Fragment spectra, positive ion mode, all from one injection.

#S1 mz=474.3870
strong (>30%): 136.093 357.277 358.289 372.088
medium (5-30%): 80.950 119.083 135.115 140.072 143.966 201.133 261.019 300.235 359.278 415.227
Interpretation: Small ions: 140.072 C7H10NO2+. No formula scored well. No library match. Retention 4.5 min.

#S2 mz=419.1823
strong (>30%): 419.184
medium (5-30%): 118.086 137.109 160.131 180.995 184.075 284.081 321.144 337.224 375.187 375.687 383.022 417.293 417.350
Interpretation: Small ions: 137.109 C8H13N2+, 118.086 C5H12NO2+. No formula scored well. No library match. Retention 6.0 min.

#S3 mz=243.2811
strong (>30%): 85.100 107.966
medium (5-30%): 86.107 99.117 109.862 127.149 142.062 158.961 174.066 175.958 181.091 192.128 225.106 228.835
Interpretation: Small ions: 127.149 C9H19+, 99.117 C7H15+. No formula scored well. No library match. Retention 10.5 min.

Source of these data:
Organism: Homo sapiens
Acquired on: impact
Study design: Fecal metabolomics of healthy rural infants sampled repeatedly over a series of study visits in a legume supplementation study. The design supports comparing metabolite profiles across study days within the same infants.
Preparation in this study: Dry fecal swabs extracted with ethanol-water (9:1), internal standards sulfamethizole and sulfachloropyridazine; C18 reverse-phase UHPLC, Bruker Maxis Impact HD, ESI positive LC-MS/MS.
Run details: material: feces; clinical group: healthy; time: day 0; extract: ethanol-water (9:1); method: C18 reverse phase, ESI positive, Maxis Impact HD
Data set: Malawi Legume Study
MassIVE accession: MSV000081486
